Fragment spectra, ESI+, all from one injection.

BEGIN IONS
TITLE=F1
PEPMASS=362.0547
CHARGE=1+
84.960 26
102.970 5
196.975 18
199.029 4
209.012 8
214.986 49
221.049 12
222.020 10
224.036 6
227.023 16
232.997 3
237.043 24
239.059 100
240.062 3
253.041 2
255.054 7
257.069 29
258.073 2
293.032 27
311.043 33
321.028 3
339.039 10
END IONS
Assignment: Ranked ion formulas (unconfirmed): C14H18ClNO6P+, score 0.08. Elutes at 124 s.

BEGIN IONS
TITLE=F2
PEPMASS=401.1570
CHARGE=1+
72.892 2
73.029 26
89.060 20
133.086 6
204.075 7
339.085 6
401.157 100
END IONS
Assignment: Best ion formula, uncertain: C20H26NaO7+. Confidence 0.52. Elutes at 131 s.
Fragment ions: 401.157: C20H26NaO7+ precursor; 204.075: C10H13NaO3+•; 133.086: C6H13O3+; 89.060: C4H9O2+; 73.029: C3H5O2+

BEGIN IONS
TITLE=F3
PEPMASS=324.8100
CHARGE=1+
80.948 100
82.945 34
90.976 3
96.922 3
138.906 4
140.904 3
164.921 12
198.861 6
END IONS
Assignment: Reads as inorganic or metal-containing ion. Confidence 0.80. Elutes at 18 s.

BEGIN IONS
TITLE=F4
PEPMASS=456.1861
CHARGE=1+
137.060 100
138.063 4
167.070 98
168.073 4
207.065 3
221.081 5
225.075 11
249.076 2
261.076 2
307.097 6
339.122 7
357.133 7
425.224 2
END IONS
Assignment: Best ion formula, uncertain: C21H30NO10+. Confidence 0.81. Elutes at 140 s.
Fragment ions: 357.133: C20H21O6+ (loss of CH9NO4); 339.122: C20H19O5+; 307.097: C19H15O4+; 225.075: C11H13O5+; 221.081: C12H13O4+; 167.070: C9H11O3+; 137.060: C8H9O2+

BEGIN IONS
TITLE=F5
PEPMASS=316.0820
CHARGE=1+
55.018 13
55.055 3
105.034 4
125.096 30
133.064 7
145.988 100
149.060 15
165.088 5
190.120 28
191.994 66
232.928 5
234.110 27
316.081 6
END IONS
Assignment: By mass alone: 55.018 C3H3O+. Ranked ion formulas (unconfirmed): C11H19NNaO6S+, score 0.32. Elutes at 139 s.

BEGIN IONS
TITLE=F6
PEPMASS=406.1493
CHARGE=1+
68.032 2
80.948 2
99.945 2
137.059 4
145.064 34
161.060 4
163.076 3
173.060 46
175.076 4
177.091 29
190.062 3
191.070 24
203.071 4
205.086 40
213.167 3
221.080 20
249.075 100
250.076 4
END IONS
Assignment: Best ion formula, uncertain: C20H24NO8+. Confidence 0.86. Elutes at 131 s.
Fragment ions: 249.075: C13H13O5+; 221.080: C12H13O4+; 205.086: C12H13O3+; 203.071: C12H11O3+; 191.070: C11H11O3+; 177.091: C11H13O2+; 173.060: C11H9O2+; 145.064: C10H9O+; 137.059: C8H9O2+

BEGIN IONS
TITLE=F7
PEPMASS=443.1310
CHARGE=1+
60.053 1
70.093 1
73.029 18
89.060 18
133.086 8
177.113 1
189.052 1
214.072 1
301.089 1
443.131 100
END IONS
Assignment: Best ion formula, uncertain: C21H24NaO9+. Confidence 0.73. Elutes at 141 s.
Fragment ions: 443.131: C21H24NaO9+ precursor; 301.089: C11H18NaO8+; 189.052: C9H10NaO3+; 177.113: C8H17O4+; 133.086: C6H13O3+; 89.060: C4H9O2+; 73.029: C3H5O2+

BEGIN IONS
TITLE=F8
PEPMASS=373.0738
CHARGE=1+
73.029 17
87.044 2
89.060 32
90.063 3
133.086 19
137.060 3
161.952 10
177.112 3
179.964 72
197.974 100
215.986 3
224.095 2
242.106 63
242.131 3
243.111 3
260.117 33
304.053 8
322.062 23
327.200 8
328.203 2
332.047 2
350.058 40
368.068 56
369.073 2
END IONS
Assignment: By mass alone: 89.060 C4H9O2+, 73.029 C3H5O2+. Often a marker: 89.060 (polyethylene glycol unit); isomers are possible. Elutes at 138 s.

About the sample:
Source given for the study: environmental samples
MS platform: Q Exactive
Preparation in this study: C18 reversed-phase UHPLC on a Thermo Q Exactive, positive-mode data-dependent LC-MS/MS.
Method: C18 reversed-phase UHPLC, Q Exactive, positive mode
Title: EMP 500 Metabolomics
